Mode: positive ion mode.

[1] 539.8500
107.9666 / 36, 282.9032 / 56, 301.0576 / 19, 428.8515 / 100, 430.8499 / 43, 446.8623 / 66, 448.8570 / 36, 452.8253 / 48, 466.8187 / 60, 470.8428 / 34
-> Likely inorganic or metal-containing ion. Observed at 2.1 min.

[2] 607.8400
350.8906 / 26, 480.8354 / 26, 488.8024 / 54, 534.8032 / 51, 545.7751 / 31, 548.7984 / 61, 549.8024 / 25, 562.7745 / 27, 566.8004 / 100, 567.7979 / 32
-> Likely inorganic or metal-containing ion. Observed at 2.1 min.

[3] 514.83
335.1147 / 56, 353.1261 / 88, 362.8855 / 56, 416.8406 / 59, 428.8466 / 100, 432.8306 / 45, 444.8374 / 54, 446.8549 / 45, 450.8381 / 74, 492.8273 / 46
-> Likely inorganic or metal-containing ion. Observed at 2.3 min.

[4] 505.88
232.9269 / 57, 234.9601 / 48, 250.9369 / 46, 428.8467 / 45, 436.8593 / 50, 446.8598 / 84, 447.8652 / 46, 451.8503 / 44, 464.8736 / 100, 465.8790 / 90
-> Likely inorganic or metal-containing ion. Observed at 2.3 min.

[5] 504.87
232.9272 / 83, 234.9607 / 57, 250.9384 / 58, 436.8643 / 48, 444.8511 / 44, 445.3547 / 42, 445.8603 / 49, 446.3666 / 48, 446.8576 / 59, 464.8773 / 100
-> Likely inorganic or metal-containing ion. Observed at 2.3 min.

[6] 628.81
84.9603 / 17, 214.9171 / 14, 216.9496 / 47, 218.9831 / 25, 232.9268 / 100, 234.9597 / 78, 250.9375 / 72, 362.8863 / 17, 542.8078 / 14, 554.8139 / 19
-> Likely inorganic or metal-containing ion. Observed at 2.4 min.

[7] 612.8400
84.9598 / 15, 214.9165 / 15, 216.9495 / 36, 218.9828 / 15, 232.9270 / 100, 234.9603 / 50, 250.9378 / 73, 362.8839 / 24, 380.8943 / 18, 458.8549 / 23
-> Likely inorganic or metal-containing ion. Observed at 2.4 min.

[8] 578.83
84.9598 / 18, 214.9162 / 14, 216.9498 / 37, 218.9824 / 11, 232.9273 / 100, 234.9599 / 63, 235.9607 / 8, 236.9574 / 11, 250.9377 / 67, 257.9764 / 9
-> Likely inorganic or metal-containing ion. Observed at 2.4 min.

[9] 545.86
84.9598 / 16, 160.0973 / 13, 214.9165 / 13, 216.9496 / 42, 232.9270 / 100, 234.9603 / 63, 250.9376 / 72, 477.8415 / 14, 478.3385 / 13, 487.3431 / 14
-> Likely inorganic or metal-containing ion. Observed at 2.4 min.

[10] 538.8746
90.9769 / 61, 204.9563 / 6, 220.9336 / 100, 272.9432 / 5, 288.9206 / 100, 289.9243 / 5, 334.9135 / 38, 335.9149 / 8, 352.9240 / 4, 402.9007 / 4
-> Likely inorganic or metal-containing ion. Observed at 2.5 min.

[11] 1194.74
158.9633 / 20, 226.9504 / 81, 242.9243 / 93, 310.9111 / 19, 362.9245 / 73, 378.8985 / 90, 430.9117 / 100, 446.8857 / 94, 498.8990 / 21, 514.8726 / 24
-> Reads as salt cluster ion (C17H13O30F6Na15K+). Observed at 2.6 min.

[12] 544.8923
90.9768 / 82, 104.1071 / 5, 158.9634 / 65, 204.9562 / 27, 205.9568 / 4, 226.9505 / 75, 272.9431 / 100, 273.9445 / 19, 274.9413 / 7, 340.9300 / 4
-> Likely inorganic or metal-containing ion. Observed at 2.7 min.

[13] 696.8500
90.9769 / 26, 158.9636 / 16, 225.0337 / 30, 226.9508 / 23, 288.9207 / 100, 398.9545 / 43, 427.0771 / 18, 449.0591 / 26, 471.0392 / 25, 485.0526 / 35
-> Likely inorganic or metal-containing ion. This scan alone may not settle the call. Observed at 2.8 min.

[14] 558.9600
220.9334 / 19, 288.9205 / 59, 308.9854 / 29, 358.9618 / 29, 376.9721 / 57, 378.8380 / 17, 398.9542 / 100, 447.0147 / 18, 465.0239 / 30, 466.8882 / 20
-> Likely inorganic or metal-containing ion. Observed at 2.8 min.

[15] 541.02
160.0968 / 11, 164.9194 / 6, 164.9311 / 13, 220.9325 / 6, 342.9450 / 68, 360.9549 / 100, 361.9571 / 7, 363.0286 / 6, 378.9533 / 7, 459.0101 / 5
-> Likely inorganic or metal-containing ion. Observed at 2.9 min.

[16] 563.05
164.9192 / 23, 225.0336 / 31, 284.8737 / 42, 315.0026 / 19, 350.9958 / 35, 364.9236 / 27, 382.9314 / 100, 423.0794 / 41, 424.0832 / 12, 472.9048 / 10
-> Likely inorganic or metal-containing ion. Observed at 2.9 min.

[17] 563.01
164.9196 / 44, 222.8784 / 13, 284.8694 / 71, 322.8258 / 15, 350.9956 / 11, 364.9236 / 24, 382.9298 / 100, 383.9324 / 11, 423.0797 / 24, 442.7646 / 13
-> Likely inorganic or metal-containing ion. Observed at 2.9 min.

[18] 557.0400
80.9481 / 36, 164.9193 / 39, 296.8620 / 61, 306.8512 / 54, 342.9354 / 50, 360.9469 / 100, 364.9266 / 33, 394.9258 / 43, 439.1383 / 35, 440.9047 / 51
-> Likely inorganic or metal-containing ion. Observed at 2.9 min.

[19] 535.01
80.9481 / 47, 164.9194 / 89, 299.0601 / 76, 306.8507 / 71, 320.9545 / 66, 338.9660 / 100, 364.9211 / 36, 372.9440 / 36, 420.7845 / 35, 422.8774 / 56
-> Likely inorganic or metal-containing ion. Observed at 2.9 min.

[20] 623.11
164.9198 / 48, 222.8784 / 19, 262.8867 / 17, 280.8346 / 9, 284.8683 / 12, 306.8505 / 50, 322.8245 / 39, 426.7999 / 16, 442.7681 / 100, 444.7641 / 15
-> Likely inorganic or metal-containing ion. Observed at 2.9 min.

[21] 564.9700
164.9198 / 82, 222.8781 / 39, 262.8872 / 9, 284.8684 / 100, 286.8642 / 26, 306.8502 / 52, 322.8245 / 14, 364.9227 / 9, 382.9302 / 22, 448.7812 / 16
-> Likely inorganic or metal-containing ion. Observed at 2.9 min.

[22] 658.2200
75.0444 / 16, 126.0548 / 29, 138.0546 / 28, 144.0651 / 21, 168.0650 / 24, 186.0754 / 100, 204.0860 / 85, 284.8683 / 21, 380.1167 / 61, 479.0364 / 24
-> By mass alone: 75.0444 C3H7O2+. Observed at 2.9 min.

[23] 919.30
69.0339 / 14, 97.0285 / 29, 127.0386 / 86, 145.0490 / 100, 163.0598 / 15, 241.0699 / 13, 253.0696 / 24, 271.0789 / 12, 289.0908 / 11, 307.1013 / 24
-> By mass alone: 97.0285 C5H5O2+, 69.0339 C4H5O+. Observed at 2.9 min.

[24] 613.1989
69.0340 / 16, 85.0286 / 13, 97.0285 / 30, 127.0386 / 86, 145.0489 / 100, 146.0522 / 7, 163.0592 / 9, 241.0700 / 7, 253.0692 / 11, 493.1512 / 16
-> By mass alone: 97.0285 C5H5O2+, 85.0286 C4H5O2+, 69.0340 C4H5O+. Observed at 2.9 min.

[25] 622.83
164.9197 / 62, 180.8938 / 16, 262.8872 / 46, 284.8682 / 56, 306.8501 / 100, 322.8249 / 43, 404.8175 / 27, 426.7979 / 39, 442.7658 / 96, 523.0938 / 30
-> Likely inorganic or metal-containing ion. Observed at 2.9 min.

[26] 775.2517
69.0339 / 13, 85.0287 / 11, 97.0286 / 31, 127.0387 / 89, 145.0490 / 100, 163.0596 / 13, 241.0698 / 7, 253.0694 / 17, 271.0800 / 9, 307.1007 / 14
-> By mass alone: 97.0286 C5H5O2+, 85.0287 C4H5O2+, 69.0339 C4H5O+. Observed at 3.0 min.

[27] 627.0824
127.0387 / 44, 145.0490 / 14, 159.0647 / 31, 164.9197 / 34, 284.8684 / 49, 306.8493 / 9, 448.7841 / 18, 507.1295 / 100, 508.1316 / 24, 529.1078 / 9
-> Not annotated. Observed at 3.0 min.

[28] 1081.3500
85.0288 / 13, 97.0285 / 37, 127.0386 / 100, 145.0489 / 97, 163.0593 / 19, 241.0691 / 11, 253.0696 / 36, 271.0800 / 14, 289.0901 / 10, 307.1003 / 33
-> By mass alone: 97.0285 C5H5O2+, 85.0288 C4H5O2+. Observed at 3.0 min.

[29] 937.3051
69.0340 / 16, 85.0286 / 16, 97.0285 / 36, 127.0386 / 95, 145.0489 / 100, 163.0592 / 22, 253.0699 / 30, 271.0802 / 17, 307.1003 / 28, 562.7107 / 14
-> By mass alone: 97.0285 C5H5O2+, 85.0286 C4H5O2+, 69.0340 C4H5O+. Observed at 3.0 min.

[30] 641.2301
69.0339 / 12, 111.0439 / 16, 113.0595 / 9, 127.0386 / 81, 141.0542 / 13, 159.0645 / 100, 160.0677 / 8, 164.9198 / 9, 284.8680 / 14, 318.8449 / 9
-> By mass alone: 69.0339 C4H5O+. Observed at 3.0 min.

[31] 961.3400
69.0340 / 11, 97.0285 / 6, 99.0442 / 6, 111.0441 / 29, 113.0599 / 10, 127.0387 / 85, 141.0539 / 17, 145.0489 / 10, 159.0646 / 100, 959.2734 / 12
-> By mass alone: 113.0599 C6H9O2+, 99.0442 C5H7O2+, 69.0340 C4H5O+. Observed at 3.0 min.

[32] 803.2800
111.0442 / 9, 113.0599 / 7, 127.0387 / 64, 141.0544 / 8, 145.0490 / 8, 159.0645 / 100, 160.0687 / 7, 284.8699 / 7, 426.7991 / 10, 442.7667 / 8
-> By mass alone: 113.0599 C6H9O2+, 111.0442 C6H7O2+. Observed at 3.0 min.

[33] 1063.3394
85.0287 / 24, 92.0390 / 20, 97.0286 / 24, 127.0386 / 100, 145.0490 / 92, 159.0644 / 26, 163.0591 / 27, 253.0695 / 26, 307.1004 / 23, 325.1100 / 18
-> By mass alone: 97.0286 C5H5O2+, 85.0287 C4H5O2+. Observed at 3.0 min.

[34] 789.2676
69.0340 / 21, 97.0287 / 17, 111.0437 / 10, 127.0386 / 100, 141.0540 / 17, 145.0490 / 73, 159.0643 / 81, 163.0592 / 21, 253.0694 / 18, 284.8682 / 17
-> By mass alone: 97.0287 C5H5O2+, 69.0340 C4H5O+. Observed at 3.0 min.

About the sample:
Species: Nostoc punctiforme
Acquired on: Q Exactive
Study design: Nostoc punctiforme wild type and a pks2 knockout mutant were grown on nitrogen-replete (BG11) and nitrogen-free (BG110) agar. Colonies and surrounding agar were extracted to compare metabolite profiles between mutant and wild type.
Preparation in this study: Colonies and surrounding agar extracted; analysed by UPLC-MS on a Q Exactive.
Strain: ATCC 29133 (PCC 73102)
Genotype: wild type
Extract: agar surrounding colonies
Dataset: Nostoc punctiforme ATCC 29133
MassIVE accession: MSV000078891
